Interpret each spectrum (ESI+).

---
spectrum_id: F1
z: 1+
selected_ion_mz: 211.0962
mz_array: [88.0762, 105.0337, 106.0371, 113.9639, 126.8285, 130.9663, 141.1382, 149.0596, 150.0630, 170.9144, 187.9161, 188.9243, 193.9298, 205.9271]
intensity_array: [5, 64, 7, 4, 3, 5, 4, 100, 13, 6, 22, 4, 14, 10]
assignment: [null, "C7H5O+ benzoyl", null, null, null, null, null, "C9H9O2+ (C2H6O2 lost)", null, null, null, null, null, null]
Annotation: Likely 2-(2-Hydroxyethoxy)ethyl benzoate, O=C(OCCOCCO)c1ccccc1 (C11H14O4, [M+H]+). Likely class: Benzene and substituted derivatives. It comes off at 8.9 min.
Chance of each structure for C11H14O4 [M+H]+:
77% 2-(2-Hydroxyethoxy)ethyl benzoate, O=C(OCCOCCO)c1ccccc1
23% not listed

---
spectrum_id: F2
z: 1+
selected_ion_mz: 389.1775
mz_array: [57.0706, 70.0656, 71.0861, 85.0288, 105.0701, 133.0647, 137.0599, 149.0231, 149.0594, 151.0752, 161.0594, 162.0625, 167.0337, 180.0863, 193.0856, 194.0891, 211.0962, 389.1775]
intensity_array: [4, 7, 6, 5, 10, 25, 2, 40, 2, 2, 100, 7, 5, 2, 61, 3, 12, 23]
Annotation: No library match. Ranked ion formulas (unconfirmed): C22H29O4S+ (score 0.46, explains 81%); C16H30NaO9+ (score 0.27, explains 81%). By mass alone: 105.0701 C8H9+, 85.0288 C4H5O2+, 71.0861 C5H11+, 70.0656 C4H8N+. It comes off at 2.1 min.

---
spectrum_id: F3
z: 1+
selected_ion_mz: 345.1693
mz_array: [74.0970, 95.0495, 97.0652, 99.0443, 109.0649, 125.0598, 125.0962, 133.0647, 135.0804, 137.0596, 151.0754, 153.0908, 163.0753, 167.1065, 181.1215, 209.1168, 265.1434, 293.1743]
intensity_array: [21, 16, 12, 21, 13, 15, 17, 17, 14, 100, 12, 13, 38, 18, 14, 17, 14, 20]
assignment: [null, "C6H7O+", "C6H9O+", "C5H7O2+", "C7H9O+", "C7H9O2+", "C8H13O+", "C9H9O+", "C9H11O+", "C8H9O2+", "C9H11O2+ (C11H14O3 lost)", "C9H13O2+ (C11H12O3 lost)", "C10H11O2+ (C10H14O3 lost)", "C10H15O2+ (C10H10O3 lost)", "C11H17O2+ (C9H8O3 lost)", "C12H17O3+ (C8H8O2 lost)", "C15H21O4+ (C5H4O lost)", null]
Annotation: C20H25O5+; most likely C20H24O5 as [M+H]+. No structure assigned. It comes off at 2.9 min.
Chance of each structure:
17% Secoisolariciresinol, COc1cc(CC(CO)C(CO)Cc2ccc(O)c(OC)c2)ccc1O as [M+H-H2O]+
5% CC=Cc1ccc(OC(C)C(O)c2ccc(O)c(OC)c2)c(OC)c1 as [M+H]+
5% 3,4-Divanillyltetrahydrofuran, COc1cc(CC2COCC2Cc2ccc(O)c(OC)c2)ccc1O as [M+H]+
4% C=CCC1CC2(C(C)Cc3ccc(OC)c(O)c3)OCOC2=CC1=O as [M+H]+
69% not listed

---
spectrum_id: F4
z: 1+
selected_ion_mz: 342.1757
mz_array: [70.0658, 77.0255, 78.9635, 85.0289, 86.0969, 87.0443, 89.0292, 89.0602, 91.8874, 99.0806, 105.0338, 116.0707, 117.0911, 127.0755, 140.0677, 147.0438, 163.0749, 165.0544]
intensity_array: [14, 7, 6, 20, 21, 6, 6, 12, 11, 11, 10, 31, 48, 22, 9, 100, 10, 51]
assignment: [null, null, null, "C4H5O2+", null, "C4H7O2+", null, "C4H9O2+", null, "C6H11O+", "C7H5O+", null, "C6H13O2+", "C7H11O2+", null, "C9H7O2+ (C4H21NO7 lost)", "C10H11O2+ (C3H17NO7 lost)", "C9H9O3+ (C4H19NO6 lost)"]
Annotation: Ion formula C13H28NO9+; adduct and structure open. This scan alone may not settle the call. It comes off at 2.0 min.

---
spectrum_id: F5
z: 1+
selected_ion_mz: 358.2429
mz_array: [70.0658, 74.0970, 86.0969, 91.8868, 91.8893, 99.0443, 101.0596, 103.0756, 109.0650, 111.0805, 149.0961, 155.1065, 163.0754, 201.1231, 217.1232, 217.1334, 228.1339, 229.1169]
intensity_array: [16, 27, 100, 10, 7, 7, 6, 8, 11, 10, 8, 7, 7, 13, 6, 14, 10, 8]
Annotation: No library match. No formula scored well. By mass alone: 155.1065 C9H15O2+, 149.0961 C10H13O+, 111.0805 C7H11O+, 109.0650 C7H9O+, 103.0756 C5H11O2+, 101.0596 C5H9O2+, 99.0443 C5H7O2+, 86.0969 C5H12N+, 74.0970 C4H12N+. It comes off at 2.5 min.

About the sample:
Species: Homo sapiens
Mass spectrometer: Q Exactive
Study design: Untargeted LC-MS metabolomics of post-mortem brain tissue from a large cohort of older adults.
Material: brain tissue
Study: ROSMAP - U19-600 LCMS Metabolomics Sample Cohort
Keywords: brain
Accession: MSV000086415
